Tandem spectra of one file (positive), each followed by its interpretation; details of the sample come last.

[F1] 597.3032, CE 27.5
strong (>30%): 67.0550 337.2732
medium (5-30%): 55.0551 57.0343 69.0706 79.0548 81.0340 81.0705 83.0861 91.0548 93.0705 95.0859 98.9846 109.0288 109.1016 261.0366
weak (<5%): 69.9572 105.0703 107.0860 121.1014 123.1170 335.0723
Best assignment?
A weak lead: LPI 18:2, C27H49O12P, [M+H]+. (p = 0.59).
Assigned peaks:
55.0551: C4H7+
57.0343: C3H5O+
67.0550: C5H7+
69.0706: C5H9+
79.0548: C6H7+
81.0340: C5H5O+
81.0705: C6H9+
83.0861: C6H11+
91.0548: C7H7+
93.0705: C7H9+
95.0859: C7H11+
98.9846: H4O4P+
105.0703: C8H9+
107.0860: C8H11+
109.0288: C6H5O2+
109.1016: C8H13+
121.1014: C9H13+
123.1170: C9H15+
261.0366: C6H14O9P+
337.2732: C21H37O3+

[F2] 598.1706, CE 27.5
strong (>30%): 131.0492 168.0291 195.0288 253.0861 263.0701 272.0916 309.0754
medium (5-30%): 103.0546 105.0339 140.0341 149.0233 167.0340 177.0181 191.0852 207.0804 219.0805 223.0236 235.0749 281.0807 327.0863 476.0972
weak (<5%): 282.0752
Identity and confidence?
Formula candidates: C33H28NO10+, score 0.84. Assuming C33H28NO10+: assigned ions: 476.0972 C25H18NO9+, 327.0863 C18H15O6+, 309.0754 C18H13O5+, 281.0807 C17H13O4+, 272.0916 C15H14NO4+, 263.0701 C17H11O3+, 253.0861 C16H13O3+, 235.0749 C16H11O2+, 223.0236 C10H7O6+, 219.0805 C16H11O+, 207.0804 C15H11O+, 195.0288 C9H7O5+, 191.0852 C15H11+, 177.0181 C9H5O4+, 168.0291 C7H6NO4+, 167.0340 C8H7O4+, 149.0233 C8H5O3+, 140.0341 C6H6NO3+, 131.0492 C9H7O+, 105.0339 C7H5O+, 103.0546 C8H7+.

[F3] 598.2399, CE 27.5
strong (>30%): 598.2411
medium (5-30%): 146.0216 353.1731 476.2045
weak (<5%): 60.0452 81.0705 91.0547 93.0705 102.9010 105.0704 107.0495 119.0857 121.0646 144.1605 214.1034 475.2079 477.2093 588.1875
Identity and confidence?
Low-mass fragments fit 119.0857 C9H11+, 105.0704 C8H9+, 93.0705 C7H9+, 91.0547 C7H7+, 81.0705 C6H9+. Formula candidates: C30H36N3O10+, score 0.18.

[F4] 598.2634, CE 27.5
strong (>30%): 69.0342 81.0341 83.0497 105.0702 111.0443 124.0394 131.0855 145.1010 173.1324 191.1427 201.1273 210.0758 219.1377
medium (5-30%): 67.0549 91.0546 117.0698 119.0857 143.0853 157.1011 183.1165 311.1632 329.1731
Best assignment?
Low-mass fragments fit 173.1324 C13H17+, 157.1011 C12H13+, 145.1010 C11H13+, 143.0853 C11H11+, 131.0855 C10H11+, 124.0394 C6H6NO2+, 119.0857 C9H11+, 117.0698 C9H9+, 111.0443 C6H7O2+, 105.0702 C8H9+, 91.0546 C7H7+, 83.0497 C5H7O+, 81.0341 C5H5O+, 69.0342 C4H5O+, 67.0549 C5H7+. Possible markers: 91.0546 (benzyl or tropylium). Formula candidates: C25H45NO13P+, score 0.15.

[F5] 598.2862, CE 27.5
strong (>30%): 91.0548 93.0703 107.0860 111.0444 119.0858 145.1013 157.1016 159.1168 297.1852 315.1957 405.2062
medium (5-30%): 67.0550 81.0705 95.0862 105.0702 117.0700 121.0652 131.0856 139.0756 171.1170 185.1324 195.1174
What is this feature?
Ion C29H44NO12+, likely [M+NH4]+ of C29H40O12; structure open. (p = 0.83).
Assigned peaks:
67.0550: C5H7+
81.0705: C6H9+
91.0548: C7H7+
93.0703: C7H9+
95.0862: C7H11+
105.0702: C8H9+
107.0860: C8H11+
111.0444: C6H7O2+
117.0700: C9H9+
119.0858: C9H11+
121.0652: C8H9O+
131.0856: C10H11+
139.0756: C8H11O2+
145.1013: C11H13+
157.1016: C12H13+
159.1168: C12H15+
171.1170: C13H15+
185.1324: C14H17+
195.1174: C15H15+
297.1852: C20H25O2+
315.1957: C20H27O3+
405.2062: C26H29O4+

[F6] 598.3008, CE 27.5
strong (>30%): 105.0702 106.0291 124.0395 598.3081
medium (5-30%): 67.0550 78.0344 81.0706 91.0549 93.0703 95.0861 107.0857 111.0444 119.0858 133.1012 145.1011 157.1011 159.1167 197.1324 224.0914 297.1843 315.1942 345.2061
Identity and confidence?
Formula candidates: C33H44NO9+, score 0.72. Assuming C33H44NO9+: peaks explained: 345.2061 C21H29O4+, 297.1843 C20H25O2+, 224.0914 C11H14NO4+, 197.1324 C15H17+, 159.1167 C12H15+, 157.1011 C12H13+, 145.1011 C11H13+, 133.1012 C10H13+, 119.0858 C9H11+, 111.0444 C6H7O2+, 107.0857 C8H11+, 105.0702 C8H9+, 95.0861 C7H11+, 93.0703 C7H9+, 91.0549 C7H7+, 81.0706 C6H9+, 67.0550 C5H7+.

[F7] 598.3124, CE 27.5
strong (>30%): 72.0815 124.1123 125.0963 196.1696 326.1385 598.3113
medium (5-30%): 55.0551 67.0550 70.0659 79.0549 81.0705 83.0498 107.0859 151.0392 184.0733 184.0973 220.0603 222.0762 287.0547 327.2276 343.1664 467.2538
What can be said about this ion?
Low-mass fragments fit 125.0963 C8H13O+, 124.1123 C8H14N+, 107.0859 C8H11+, 83.0498 C5H7O+, 81.0705 C6H9+, 79.0549 C6H7+. Formula candidates: C32H44N3O8+, score 0.23.

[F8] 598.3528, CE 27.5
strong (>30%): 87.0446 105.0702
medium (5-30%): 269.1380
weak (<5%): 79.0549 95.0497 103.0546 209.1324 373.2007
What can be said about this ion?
Formula candidates: C38H48NO5+, score 0.72. Assuming C38H48NO5+: fragment formulas: 269.1380 C14H21O5+, 209.1324 C16H17+, 105.0702 C8H9+, 87.0446 C4H7O2+, 79.0549 C6H7+.

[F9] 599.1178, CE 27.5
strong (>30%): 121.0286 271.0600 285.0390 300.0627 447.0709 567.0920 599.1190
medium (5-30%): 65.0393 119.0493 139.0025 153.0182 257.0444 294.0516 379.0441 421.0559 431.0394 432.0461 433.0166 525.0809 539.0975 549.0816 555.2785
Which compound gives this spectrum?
Ion C32H23O12+, likely [M+H]+ of C32H22O12; structure open. (p = 0.80).
Candidates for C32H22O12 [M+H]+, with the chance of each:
COc1c(-c2ccc(O)c(-c3c(O)cc(O)c4c(=O)c(OC)c(-c5ccc(O)cc5)oc34)c2)oc2cc(O)cc(O)c2c1=O: 0.37
other: 0.63
Assigned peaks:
65.0393: C5H5+
119.0493: C8H7O+
121.0286: C7H5O2+
153.0182: C7H5O4+
257.0444: C14H9O5+
271.0600: C15H11O5+
285.0390: C15H9O6+
300.0627: C16H12O6+•
379.0441: C20H11O8+
421.0559: C22H13O9+
447.0709: C24H15O9+
525.0809: C29H17O10+
539.0975: C30H19O10+
549.0816: C31H17O10+
567.0920: C31H19O11+
599.1190: C32H23O12+ (precursor)

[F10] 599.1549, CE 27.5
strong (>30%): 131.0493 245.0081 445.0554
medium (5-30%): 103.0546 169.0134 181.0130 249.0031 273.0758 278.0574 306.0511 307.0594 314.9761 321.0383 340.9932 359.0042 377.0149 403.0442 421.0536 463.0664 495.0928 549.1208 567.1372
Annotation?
Best ion formula, uncertain: C33H27O11+. (p = 0.60).
Assigned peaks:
103.0546: C8H7+
131.0493: C9H7O+
169.0134: C7H5O5+
181.0130: C8H5O5+
273.0758: C15H13O5+
377.0149: C16H9O11+
445.0554: C24H13O9+
463.0664: C24H15O10+
495.0928: C25H19O11+

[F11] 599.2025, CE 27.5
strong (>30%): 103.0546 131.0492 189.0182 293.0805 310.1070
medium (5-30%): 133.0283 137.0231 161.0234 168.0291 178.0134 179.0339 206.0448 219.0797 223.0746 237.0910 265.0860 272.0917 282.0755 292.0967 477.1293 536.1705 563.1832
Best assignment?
Neutral losses: 2 H2O to 563.1832. Formula candidates: C33H31N2O9+, score 0.68. Top candidate: [M+H]+ of C33H30N2O9. Assuming C33H31N2O9+: peaks explained: 563.1832 C33H27N2O7+, 536.1705 C32H26NO7+, 477.1293 C25H21N2O8+, 310.1070 C18H16NO4+, 293.0805 C18H13O4+, 292.0967 C18H14NO3+, 282.0755 C16H12NO4+, 272.0917 C15H14NO4+, 265.0860 C17H13O3+, 237.0910 C16H13O2+, 206.0448 C10H8NO4+, 179.0339 C9H7O4+, 168.0291 C7H6NO4+, 161.0234 C9H5O3+, 137.0231 C7H5O3+, 133.0283 C8H5O2+, 131.0492 C9H7O+, 103.0546 C8H7+.

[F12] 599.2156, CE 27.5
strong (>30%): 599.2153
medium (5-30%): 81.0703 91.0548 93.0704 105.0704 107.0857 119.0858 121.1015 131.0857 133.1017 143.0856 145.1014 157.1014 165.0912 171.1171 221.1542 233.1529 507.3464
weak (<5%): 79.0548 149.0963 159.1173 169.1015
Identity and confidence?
Low-mass fragments fit 171.1171 C13H15+, 169.1015 C13H13+, 159.1173 C12H15+, 157.1014 C12H13+, 149.0963 C10H13O+, 145.1014 C11H13+, 143.0856 C11H11+, 133.1017 C10H13+, 131.0857 C10H11+, 121.1015 C9H13+, 119.0858 C9H11+, 107.0857 C8H11+, 105.0704 C8H9+, 93.0704 C7H9+, 91.0548 C7H7+, 81.0703 C6H9+, 79.0548 C6H7+. Possible markers: 91.0548 (benzyl or tropylium).

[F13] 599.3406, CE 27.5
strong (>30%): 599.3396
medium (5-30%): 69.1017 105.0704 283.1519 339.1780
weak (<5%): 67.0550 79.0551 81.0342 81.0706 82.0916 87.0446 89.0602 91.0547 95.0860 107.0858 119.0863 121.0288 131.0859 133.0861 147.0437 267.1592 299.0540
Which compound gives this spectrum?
Low-mass fragments fit 133.0861 C6H13O3+, 131.0859 C10H11+, 119.0863 C9H11+, 107.0858 C8H11+, 105.0704 C8H9+, 95.0860 C7H11+, 91.0547 C7H7+, 89.0602 C4H9O2+, 87.0446 C4H7O2+. Possible markers: 133.0861 (polyethylene glycol unit), 91.0547 (benzyl or tropylium), 89.0602 (polyethylene glycol unit).

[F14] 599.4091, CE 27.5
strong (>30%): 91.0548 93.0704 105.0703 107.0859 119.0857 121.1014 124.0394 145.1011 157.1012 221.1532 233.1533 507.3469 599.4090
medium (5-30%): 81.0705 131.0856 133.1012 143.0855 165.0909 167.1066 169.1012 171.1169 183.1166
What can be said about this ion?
Composition C40H55O4+; not identified further. Class: Prenol lipids. (p = 0.96).
Assigned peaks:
81.0705: C6H9+
91.0548: C7H7+
93.0704: C7H9+
105.0703: C8H9+
107.0859: C8H11+
119.0857: C9H11+
121.1014: C9H13+
131.0856: C10H11+
133.1012: C10H13+
143.0855: C11H11+
145.1011: C11H13+
157.1012: C12H13+
165.0909: C10H13O2+
167.1066: C10H15O2+
169.1012: C13H13+
171.1169: C13H15+
183.1166: C14H15+
221.1532: C14H21O2+
233.1533: C15H21O2+
507.3469: C33H47O4+
599.4090: C40H55O4+ (precursor)

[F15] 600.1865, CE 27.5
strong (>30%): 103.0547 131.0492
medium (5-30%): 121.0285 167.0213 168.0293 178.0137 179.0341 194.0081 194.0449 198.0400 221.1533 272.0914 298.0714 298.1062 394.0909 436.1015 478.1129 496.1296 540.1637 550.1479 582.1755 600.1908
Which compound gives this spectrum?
Neutral losses: H2O to 582.1755. Low-mass fragments fit 103.0547 C8H7+. Formula candidates: C25H34N3O12S+, score 0.26.

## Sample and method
Species named by the depositors: Scutellaria barbata
Mass spectrometer: Q Exactive
Project: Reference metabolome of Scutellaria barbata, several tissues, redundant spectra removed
